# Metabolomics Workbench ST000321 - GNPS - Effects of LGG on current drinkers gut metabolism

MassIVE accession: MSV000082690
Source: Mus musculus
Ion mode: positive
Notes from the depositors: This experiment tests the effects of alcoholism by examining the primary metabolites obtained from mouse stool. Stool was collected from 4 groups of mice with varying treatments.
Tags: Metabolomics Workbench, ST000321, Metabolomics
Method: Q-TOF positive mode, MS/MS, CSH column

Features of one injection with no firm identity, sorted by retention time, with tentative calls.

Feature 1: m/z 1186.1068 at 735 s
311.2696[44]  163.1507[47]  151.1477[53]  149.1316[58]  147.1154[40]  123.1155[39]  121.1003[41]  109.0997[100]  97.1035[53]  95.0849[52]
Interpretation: Low-mass fragments fit 151.1477 C11H19+, 149.1316 C11H17+, 121.1003 C9H13+, 95.0849 C7H11+. No confident formula. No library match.

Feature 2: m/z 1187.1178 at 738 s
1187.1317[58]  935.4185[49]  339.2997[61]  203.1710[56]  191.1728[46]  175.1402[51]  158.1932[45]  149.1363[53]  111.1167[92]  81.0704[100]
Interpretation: Low-mass fragments fit 111.1167 C8H15+. No confident formula. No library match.

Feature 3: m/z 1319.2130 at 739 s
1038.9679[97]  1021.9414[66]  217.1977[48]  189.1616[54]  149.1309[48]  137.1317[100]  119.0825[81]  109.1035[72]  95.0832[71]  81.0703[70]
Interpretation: Low-mass fragments fit 137.1317 C10H17+. No confident formula. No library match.

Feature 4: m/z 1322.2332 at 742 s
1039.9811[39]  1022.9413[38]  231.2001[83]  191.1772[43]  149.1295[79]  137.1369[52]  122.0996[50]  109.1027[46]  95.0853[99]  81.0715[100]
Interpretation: Low-mass fragments fit 95.0853 C7H11+. No confident formula. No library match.

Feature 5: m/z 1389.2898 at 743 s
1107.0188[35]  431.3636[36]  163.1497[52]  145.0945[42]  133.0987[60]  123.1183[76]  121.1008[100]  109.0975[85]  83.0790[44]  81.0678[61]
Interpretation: Low-mass fragments fit 121.1008 C9H13+. No confident formula. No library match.

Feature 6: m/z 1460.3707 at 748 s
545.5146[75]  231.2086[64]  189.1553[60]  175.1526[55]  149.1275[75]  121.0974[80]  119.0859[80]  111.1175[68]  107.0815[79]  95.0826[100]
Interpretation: Low-mass fragments fit 149.1275 C6H17N2O2+, 107.0815 C3H11N2O2+. No confident formula. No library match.

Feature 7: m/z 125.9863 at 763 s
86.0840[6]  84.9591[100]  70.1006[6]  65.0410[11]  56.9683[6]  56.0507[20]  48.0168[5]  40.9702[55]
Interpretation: Likely inorganic or metal-containing ion.

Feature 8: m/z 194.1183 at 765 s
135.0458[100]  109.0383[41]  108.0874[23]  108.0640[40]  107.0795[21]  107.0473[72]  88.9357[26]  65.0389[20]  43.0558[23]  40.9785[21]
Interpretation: Composition C11H16NO2+; not identified further. A better scan would help confirm this. Some main peaks are unassigned, so the spectrum may be mixed.

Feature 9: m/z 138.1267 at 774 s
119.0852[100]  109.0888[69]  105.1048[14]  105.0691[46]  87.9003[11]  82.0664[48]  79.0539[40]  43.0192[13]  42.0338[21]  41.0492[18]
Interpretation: Low-mass fragments fit 79.0539 C6H7+, 42.0338 C2H4N+. No confident formula. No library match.

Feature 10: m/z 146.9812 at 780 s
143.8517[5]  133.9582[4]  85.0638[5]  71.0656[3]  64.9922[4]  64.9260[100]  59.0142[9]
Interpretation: Likely inorganic or metal-containing ion.

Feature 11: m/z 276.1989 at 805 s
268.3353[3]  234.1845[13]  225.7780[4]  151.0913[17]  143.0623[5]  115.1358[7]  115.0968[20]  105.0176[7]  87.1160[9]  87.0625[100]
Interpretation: Low-mass fragments fit 87.1160 C6H15+. No confident formula. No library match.

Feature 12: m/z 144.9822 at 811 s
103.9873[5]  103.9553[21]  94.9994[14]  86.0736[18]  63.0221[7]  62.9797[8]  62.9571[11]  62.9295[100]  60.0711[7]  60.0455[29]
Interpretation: Likely inorganic or metal-containing ion. A better scan would help confirm this.

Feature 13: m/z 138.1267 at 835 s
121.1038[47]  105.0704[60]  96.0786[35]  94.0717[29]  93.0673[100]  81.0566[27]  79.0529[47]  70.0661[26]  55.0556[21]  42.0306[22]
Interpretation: Neutral losses: C3H6 to 96.0786, C2H7N to 93.0673, C3H9N to 79.0529. No confident formula. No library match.

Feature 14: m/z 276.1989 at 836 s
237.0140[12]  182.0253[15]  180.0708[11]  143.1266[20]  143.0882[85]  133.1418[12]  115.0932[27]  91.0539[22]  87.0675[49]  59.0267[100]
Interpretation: No confident formula. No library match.
